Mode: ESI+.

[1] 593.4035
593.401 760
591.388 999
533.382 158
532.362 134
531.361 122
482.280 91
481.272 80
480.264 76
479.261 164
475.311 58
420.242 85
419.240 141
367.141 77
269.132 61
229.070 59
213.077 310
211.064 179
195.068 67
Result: Tentative composition C32H58NaO8+. RT = 7.3 min

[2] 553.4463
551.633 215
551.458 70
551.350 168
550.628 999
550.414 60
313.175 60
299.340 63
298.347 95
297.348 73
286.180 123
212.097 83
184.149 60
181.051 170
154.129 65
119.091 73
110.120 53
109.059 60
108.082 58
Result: Tentative composition C33H61O6+. This scan alone may not settle the call. Some main peaks are unassigned, so the spectrum may be mixed. RT = 8.2 min

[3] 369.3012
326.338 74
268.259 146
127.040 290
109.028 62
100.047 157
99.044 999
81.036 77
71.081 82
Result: Tentative composition C22H41O4+. Class: Fatty Acyls. RT = 7.1 min.
Annotated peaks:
  127.040: C6H7O3+
  109.028: C6H5O2+
  99.044: C5H7O2+

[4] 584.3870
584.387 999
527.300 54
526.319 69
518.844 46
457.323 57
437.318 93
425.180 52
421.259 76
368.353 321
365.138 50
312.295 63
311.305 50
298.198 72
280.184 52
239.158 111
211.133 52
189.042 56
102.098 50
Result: Tentative composition C30H56NaO9+. What was isolated is the M+1 isotope of that ion. RT = 6.3 min

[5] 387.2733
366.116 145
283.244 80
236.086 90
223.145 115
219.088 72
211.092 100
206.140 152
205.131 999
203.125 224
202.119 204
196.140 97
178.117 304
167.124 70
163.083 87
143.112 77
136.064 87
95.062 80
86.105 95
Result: Tentative composition C20H36N4NaO2+. This scan alone may not settle the call. RT = 2.8 min.
Annotated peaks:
  283.244: C13H32N4NaO+ (loss of C7H4O)
  203.125: C9H16N4Na+ (loss of C11H20O2)
  202.119: C11H17NNaO+ (loss of C9H19N3O)
  196.140: C8H19N3NaO+ (loss of C12H17NO)
  163.083: C7H12N2NaO+
  95.062: C5H7N2+

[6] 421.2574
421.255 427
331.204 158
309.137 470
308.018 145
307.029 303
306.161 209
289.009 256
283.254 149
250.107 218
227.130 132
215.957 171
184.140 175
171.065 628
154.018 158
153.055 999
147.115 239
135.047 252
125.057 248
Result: Tentative composition C22H38NaO6+. This scan alone may not settle the call. RT = 6.2 min

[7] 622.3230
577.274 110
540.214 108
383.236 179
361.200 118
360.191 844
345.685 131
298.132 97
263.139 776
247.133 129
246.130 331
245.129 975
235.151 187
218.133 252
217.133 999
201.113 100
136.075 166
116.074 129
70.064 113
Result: Ion C33H44N5O7+, likely [M+H]+ of C33H43N5O7; structure open. RT = 2.8 min.
Annotated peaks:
  263.139: C14H19N2O3+
  245.129: C14H17N2O2+
  235.151: C11H23O5+
  217.133: C13H17N2O+
  136.075: C8H10NO+
  70.064: C4H8N+
Ranked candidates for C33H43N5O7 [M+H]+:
  0.41 CC(C)C(NC(=O)C(N)Cc1ccc(O)cc1)C(=O)N1CCCC1C(=O)NC(Cc1ccccc1)C(=O)N1CCCC1C(=O)O
  0.08 CC(C)C(N)C(=O)NC(Cc1ccc(O)cc1)C(=O)N1CCCC1C(=O)NC(Cc1ccccc1)C(=O)N1CCCC1C(=O)O (in silico)
  0.51 not listed

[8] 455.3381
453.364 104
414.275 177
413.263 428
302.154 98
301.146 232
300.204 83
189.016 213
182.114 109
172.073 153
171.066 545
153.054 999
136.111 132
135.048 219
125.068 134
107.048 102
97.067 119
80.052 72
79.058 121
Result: Tentative composition C26H47O6+. Another ion of the same compound would help confirm this. Some main peaks are unassigned, so the spectrum may be mixed. RT = 7.1 min

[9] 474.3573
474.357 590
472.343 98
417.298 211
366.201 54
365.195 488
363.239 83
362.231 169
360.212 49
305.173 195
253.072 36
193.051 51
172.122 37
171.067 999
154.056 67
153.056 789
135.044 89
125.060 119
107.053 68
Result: Tentative composition C29H48NO4+. This scan alone may not settle the call. RT = 7.1 min.
Annotated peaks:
  474.357: precursor
  417.298: C26H41O4+ (loss of C3H7N)
  362.231: C21H32NO4+ (loss of C8H16)
  305.173: C18H25O4+ (loss of C11H23N)
  193.051: C10H9O4+
  153.056: C8H9O3+
  135.044: C8H7O2+
  125.060: C7H9O2+

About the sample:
Organism: Pseudomonas aeruginosa
MS platform: microTOF LC
Preparation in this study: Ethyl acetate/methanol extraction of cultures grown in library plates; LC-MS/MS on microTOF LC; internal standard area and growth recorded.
Extract: ethyl acetate/methanol
Strain: PA14
Genotype: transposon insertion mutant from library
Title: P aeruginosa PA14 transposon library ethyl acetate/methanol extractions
